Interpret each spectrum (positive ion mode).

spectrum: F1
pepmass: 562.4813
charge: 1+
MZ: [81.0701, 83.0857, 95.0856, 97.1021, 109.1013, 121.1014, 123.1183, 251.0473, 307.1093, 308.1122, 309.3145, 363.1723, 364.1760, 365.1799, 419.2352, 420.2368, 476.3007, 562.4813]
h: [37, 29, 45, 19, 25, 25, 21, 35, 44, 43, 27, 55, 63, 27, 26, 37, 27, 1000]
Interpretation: Ion formula probably C35H64NO4+. A better scan would help confirm this. RT 524 s.

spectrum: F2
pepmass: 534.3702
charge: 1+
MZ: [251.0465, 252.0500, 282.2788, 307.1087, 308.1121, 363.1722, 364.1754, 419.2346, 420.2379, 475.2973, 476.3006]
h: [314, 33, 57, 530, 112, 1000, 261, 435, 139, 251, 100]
ion: ["C12H12O4P+", null, "C18H36NO+", "C16H20O4P+", null, "C20H28O4P+ (C11H25N lost)", null, "C24H36O4P+ (C7H17N lost)", null, "C28H44O4P+ (C3H9N lost)", null]
Interpretation: C31H53NO4P+; most likely C31H49O4P as [M+NH4]+. No structure assigned. RT 526 s.
Structure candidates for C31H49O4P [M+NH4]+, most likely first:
0.09 CC(C)OP(=O)(Oc1ccc(C(C)(C)C)cc1C(C)(C)C)Oc1ccc(C(C)(C)C)cc1C(C)(C)C (in silico)
0.07 CCCOP(=O)(Oc1ccc(C(C)(C)C)cc1C(C)(C)C)Oc1ccc(C(C)(C)C)cc1C(C)(C)C (in silico)
0.84 other

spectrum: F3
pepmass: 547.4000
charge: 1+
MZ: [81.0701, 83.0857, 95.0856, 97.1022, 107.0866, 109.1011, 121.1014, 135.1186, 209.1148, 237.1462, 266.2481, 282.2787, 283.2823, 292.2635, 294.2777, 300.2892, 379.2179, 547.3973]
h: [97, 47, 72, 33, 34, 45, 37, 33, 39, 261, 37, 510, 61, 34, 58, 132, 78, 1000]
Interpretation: Ion formula probably C33H55O6+. This spectrum alone may not be enough to confirm it. RT 526 s.

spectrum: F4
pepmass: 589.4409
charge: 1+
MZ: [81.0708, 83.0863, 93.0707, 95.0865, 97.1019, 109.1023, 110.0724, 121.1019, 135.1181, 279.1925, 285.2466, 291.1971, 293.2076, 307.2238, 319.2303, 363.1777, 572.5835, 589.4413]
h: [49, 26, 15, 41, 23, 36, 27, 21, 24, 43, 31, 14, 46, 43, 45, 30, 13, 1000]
ion: ["C6H9+", "C6H11+", "C7H9+", "C7H11+", "C7H13+", null, null, "C9H13+", null, "C15H28NaO3+", null, "C18H27O3+", "C16H30NaO3+", "C17H32NaO3+", null, "C18H28NaO6+", null, "C34H62NaO6+ precursor"]
Interpretation: Ion formula probably C34H62NaO6+. RT 527 s.

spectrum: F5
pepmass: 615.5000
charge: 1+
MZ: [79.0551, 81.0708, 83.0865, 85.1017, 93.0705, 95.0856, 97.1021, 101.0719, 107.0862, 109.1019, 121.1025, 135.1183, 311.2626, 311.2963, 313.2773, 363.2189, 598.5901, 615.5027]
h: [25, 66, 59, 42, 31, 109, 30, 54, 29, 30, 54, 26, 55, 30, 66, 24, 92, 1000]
ion: ["C6H7+", "C6H9+", "C6H11+", "C6H13+", "C7H9+", "C7H11+", "C7H13+", null, "C8H11+", "C8H13+", null, null, null, "C20H39O2+", null, "C21H31O5+", null, "C39H67O5+ precursor"]
Interpretation: Ion formula probably C39H67O5+. RT 528 s.

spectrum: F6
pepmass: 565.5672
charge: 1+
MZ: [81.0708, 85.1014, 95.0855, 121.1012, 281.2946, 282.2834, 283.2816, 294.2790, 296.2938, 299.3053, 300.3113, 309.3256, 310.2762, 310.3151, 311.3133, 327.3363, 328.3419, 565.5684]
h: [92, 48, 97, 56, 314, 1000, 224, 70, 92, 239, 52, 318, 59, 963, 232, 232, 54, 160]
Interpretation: Ion formula probably C36H73N2O2+. A better scan would help confirm this. Much of the strong signal is not assigned to this ion. RT 529 s.

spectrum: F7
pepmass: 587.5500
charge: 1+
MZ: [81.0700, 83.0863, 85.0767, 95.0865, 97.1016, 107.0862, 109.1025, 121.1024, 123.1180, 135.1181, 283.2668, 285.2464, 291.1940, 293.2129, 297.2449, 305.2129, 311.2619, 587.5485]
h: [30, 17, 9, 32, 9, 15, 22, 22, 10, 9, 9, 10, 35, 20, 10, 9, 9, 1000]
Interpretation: Ion formula probably C36H72N2NaO2+. This ion alone may not settle the call. RT 531 s.

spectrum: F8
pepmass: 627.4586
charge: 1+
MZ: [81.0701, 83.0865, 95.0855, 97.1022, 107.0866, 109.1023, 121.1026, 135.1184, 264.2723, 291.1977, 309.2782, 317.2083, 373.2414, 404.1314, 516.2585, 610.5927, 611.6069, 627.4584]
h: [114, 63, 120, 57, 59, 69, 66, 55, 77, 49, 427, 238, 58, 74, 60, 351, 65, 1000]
ion: ["C6H9+", "C6H11+", "C7H11+", "C7H13+", null, null, null, null, null, "C21H25N+•", "C20H37O2+", "C15H29N2O5+", null, null, null, null, null, "C34H63N2O8+ precursor"]
Interpretation: Ion formula probably C34H63N2O8+. This spectrum alone may not be enough to confirm it. RT 531 s.

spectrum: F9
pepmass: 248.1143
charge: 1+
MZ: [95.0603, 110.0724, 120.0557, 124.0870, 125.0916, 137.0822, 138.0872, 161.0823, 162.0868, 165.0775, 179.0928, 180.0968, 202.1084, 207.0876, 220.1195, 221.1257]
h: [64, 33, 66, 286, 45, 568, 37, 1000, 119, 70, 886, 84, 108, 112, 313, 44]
ion: ["C5H7N2+ (C6H7N3O2 lost)", null, "C6H6N3+ (C5H8N2O2 lost)", "C6H10N3+ (C5H4N2O2 lost)", null, "C6H9N4+ (C5H5NO2 lost)", null, "C8H9N4+ (C3H5NO2 lost)", null, "C7H9N4O+ (C4H5NO lost)", "C8H11N4O+ (C3H3NO lost)", null, "C10H12N5+ (CH2O2 lost)", "C9H11N4O2+ (C2H3N lost)", "C10H14N5O+ (CO lost)", null]
Interpretation: Ion formula probably C11H14N5O2+. RT 532 s.

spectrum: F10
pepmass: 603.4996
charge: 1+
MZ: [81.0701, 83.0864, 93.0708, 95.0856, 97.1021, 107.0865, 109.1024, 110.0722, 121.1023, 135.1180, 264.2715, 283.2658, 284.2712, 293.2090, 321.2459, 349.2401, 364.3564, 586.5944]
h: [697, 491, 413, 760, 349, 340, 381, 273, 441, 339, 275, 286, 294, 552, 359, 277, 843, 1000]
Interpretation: Ion formula probably C36H68NaO5+. A better scan would help confirm this. RT 532 s.

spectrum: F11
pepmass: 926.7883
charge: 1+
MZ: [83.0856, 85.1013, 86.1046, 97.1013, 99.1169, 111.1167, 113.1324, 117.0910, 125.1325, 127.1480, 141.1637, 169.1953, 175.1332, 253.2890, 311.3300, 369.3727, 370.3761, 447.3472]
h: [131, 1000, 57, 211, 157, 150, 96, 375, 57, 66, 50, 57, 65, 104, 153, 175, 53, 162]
ion: ["C6H11+", "C6H13+", null, "C7H13+", "C7H15+", "C8H15+", "C8H17+", "C6H13O2+", "C9H17+", "C9H19+", "C10H21+", "C12H25+", "C9H19O3+", "C18H37+", "C21H43O+", "C24H49O2+", null, "C28H47O4+"]
Interpretation: Ion formula probably C51H108NO12+. RT 532 s.
Structure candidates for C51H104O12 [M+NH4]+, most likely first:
0.16 CCCCCCCCCCCCCCCCCCOCC(C)OCC(C)OCC(C)OCC(C)OCC(C)OCC(C)OCC(C)OCC(C)OCC(C)OCC(C)OCC(C)O (in silico)
0.84 other

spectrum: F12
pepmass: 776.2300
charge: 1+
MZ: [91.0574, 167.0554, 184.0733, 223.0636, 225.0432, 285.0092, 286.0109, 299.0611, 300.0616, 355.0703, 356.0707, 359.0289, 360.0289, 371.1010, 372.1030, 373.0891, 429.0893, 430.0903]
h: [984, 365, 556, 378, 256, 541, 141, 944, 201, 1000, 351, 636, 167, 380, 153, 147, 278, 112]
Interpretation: Reads as siloxane background ion. RT 533 s.

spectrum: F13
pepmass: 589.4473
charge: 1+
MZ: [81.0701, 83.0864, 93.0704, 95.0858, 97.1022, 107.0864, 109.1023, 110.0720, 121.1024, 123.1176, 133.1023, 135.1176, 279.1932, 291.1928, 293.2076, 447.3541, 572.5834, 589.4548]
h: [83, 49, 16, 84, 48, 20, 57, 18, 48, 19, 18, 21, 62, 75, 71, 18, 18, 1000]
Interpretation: Small ions: 135.1176 C10H15+, 123.1176 C9H15+, 107.0864 C8H11+, 97.1022 C7H13+, 95.0858 C7H11+, 93.0704 C7H9+, 83.0864 C6H11+, 81.0701 C6H9+. No formula scored well. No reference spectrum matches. RT 533 s.

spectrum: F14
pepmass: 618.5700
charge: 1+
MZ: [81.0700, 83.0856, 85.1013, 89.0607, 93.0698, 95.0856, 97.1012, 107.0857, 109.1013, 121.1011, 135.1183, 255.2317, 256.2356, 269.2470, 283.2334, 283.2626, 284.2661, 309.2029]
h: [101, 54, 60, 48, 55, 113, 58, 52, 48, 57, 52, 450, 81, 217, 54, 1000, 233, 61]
ion: ["C6H9+", "C6H11+", "C6H13+", null, "C7H9+", "C7H11+", "C7H13+", "C8H11+", "C8H13+", "C9H13+", null, "C16H31O2+", null, "C17H33O2+", null, "C18H35O2+", null, null]
Interpretation: C36H76NO6+; most likely C36H72O6 as [M+NH4]+. No structure assigned. Likely class: Fatty Acyls. RT 534 s.
Structure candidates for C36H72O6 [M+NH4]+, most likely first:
0.26 2-[2-[2-(2-dodecoxyethoxy)ethoxy]ethoxy]ethyl hexadecanoate, CCCCCCCCCCCCCCCC(=O)OCCOCCOCCOCCOCCCCCCCCCCCC
0.09 CCCCCCCCCCCCCCCCCCCCCCCCCCCC(=O)OCCOCCOCCOCCO (in silico)
0.65 other

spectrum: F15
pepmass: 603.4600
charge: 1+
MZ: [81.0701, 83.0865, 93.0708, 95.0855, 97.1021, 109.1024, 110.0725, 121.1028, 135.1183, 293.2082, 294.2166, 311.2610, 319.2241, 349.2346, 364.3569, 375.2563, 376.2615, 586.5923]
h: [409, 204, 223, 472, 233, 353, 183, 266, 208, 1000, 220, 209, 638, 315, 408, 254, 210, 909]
ion: ["C6H9+", "C6H11+", "C7H9+", "C7H11+", "C7H13+", null, null, null, null, "C16H30NaO3+", null, null, "C18H32NaO3+", "C19H34NaO4+", null, null, null, null]
Interpretation: Ion formula probably C35H64NaO6+. RT 536 s.

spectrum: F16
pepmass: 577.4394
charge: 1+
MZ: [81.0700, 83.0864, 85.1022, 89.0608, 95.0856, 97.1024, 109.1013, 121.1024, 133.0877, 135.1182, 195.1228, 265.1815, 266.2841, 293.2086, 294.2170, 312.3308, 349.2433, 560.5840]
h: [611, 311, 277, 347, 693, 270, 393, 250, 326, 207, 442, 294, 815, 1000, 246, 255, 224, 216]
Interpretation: Small ions: 109.1013 C8H13+, 95.0856 C7H11+, 89.0608 C4H9O2+, 85.1022 C6H13+, 83.0864 C6H11+, 81.0700 C6H9+. No formula scored well. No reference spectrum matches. RT 536 s.

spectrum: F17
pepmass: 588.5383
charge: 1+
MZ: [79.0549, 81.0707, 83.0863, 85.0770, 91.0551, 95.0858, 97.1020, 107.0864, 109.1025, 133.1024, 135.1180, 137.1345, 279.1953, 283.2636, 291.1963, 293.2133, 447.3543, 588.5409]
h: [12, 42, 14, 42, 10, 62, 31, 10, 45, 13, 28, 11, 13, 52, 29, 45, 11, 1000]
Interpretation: Small ions: 107.0864 C8H11+, 97.1020 C7H13+, 95.0858 C7H11+, 91.0551 C7H7+, 85.0770 C4H9N2+, 83.0863 C6H11+, 81.0707 C6H9+, 79.0549 C6H7+. No formula scored well. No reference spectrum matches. RT 536 s.

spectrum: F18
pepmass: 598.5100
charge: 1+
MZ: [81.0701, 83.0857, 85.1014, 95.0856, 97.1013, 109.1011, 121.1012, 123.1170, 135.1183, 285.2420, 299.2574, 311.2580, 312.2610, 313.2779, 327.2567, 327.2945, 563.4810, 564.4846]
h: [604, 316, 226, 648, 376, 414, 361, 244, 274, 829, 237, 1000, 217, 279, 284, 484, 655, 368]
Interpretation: Small ions: 123.1170 C9H15+, 121.1012 C9H13+, 109.1011 C8H13+, 97.1013 C7H13+, 95.0856 C7H11+, 85.1014 C6H13+, 83.0857 C6H11+, 81.0701 C6H9+. No formula scored well. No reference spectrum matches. RT 537 s.

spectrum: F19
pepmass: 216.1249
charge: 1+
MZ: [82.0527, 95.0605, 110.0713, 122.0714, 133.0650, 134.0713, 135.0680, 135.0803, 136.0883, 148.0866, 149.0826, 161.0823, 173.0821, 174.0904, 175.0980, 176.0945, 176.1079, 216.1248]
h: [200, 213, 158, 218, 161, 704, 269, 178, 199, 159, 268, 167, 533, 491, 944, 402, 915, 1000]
ion: [null, "C5H7N2+ (C6H7N3 lost)", "C5H8N3+ (C6H6N2 lost)", "C6H8N3+ (C5H6N2 lost)", null, "C7H8N3+ (C4H6N2 lost)", null, null, null, "C8H10N3+ (C3H4N2 lost)", "C7H9N4+ (C4H5N lost)", "C8H9N4+ (C3H5N lost)", "C9H9N4+ (C2H5N lost)", "C9H10N4+•", "C9H11N4+ (C2H3N lost)", null, null, "C11H14N5+ precursor"]
Interpretation: Ion formula probably C11H14N5+. This spectrum alone may not be enough to confirm it. RT 537 s.

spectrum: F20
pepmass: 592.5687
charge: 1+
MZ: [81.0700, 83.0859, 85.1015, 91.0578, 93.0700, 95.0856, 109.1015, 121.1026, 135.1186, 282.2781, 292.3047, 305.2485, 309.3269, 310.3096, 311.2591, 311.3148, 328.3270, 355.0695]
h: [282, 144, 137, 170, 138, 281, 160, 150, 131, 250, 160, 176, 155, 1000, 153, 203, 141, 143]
ion: ["C6H9+", "C6H11+", "C6H13+", null, "C7H9+", "C7H11+", "C8H13+", null, null, "C18H36NO+", null, "C20H33O2+", null, "C20H40NO+", "C19H35O3+", null, null, null]
Interpretation: Ion formula probably C38H74NO3+. A better scan would help confirm this. RT 538 s.
Structure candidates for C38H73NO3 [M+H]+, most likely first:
0.39 2-(octadecanoylamino)ethyl (Z)-octadec-9-enoate, CCCCCCCCC=CCCCCCCCC(=O)OCCNC(=O)CCCCCCCCCCCCCCCCC
0.06 N-(2-hydroxyethyl)-N-[(Z)-octadec-9-enoyl]octadecanamide, CCCCCCCCC=CCCCCCCCC(=O)N(CCO)C(=O)CCCCCCCCCCCCCCCCC
0.55 other

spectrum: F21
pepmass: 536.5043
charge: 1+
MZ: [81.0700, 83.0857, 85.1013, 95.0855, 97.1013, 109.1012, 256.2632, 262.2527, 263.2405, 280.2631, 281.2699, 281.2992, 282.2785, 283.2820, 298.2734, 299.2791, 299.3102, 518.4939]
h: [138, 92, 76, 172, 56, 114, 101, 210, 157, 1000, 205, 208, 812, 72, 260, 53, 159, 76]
ion: ["C6H9+", "C6H11+", "C6H13+", "C7H11+", "C7H13+", "C8H13+", "C16H34NO+", "C18H32N+", null, "C18H34NO+", null, null, "C18H36NO+", null, "C18H36NO2+", null, null, "C34H64NO2+ (H2O lost)"]
Interpretation: C34H66NO3+; most likely C34H65NO3 as [M+H]+. No structure assigned. RT 539 s.
Structure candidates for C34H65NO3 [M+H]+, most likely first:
0.13 CCCCCCCCCCCCCC=CC(O)C(C=O)NC(=O)CCCCCCCCCCCCCCC
0.87 other

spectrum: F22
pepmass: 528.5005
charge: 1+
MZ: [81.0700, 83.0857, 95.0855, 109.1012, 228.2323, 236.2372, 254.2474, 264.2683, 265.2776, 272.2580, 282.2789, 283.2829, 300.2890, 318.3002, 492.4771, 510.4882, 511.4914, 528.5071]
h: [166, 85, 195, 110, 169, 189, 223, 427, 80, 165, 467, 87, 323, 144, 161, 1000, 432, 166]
ion: ["C6H9+", "C6H11+", "C7H11+", "C8H13+", "C14H30NO+", "C16H30N+", "C16H32NO+", "C18H34N+", null, "C16H34NO2+", "C18H36NO+", null, "C18H38NO2+", "C18H40NO3+", "C32H62NO2+ (2 H2O lost)", "C32H64NO3+ (H2O lost)", null, null]
Interpretation: Tentatively the lipid Cer 32:0;O3 (C32H65NO4, [M+H]+). RT 540 s.

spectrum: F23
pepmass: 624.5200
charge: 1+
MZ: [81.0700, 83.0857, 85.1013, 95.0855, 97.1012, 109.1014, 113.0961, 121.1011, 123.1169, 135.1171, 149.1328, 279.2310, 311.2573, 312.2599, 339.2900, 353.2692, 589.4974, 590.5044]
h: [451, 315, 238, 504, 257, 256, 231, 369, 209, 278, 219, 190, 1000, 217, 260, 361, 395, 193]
ion: ["C6H9+", "C6H11+", "C6H13+", "C7H11+", "C7H13+", "C8H13+", "C7H13O+", "C9H13+", "C9H15+", "C10H15+", "C11H17+", "C18H31O2+", "C19H35O3+", null, "C21H39O3+", "C21H37O4+", null, null]
Interpretation: Ion formula probably C37H70NO6+. RT 540 s.

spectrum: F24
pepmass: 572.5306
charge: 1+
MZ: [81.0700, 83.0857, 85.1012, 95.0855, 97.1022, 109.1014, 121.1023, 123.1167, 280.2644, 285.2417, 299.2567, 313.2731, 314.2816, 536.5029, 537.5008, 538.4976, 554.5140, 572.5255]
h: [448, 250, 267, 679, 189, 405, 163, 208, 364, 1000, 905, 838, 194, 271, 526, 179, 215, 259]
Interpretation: Small ions: 123.1167 C9H15+, 109.1014 C8H13+, 97.1022 C7H13+, 95.0855 C7H11+, 85.1012 C6H13+, 83.0857 C6H11+, 81.0700 C6H9+. No formula scored well. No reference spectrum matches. RT 541 s.

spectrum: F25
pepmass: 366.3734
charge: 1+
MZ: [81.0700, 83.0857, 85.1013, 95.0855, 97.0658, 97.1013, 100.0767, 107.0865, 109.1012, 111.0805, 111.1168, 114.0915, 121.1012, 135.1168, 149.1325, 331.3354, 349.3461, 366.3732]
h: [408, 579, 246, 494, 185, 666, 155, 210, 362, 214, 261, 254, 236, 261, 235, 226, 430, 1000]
ion: ["C6H9+", "C6H11+", "C6H13+", "C7H11+", "C6H9O+", "C7H13+", "C5H10NO+", "C8H11+", "C8H13+", "C7H11O+", "C8H15+", "C6H12NO+", "C9H13+", "C10H15+", "C11H17+", "C24H43+ (H2O + NH3 lost)", "C24H45O+ (NH3 lost)", "C24H48NO+ precursor"]
Interpretation: C24H48NO+; most likely C24H47NO as [M+H]+. No structure assigned. Likely class: Fatty Acyls. RT 542 s.

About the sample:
The study covers: Homo sapiens, Propionibacterium acnes
Instrument: Q Exactive
Preparation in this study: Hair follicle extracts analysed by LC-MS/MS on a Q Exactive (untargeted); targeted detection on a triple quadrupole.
Study design: Hair follicle extracts were analysed to detect propimycin, a cyclic peptide potentially produced by Propionibacterium acnes in skin pores. Untargeted LC-MS was combined with targeted analysis. Samples include patient follicle extracts, colony samples, blanks and standards.
Study: hair follicles propimycin detection
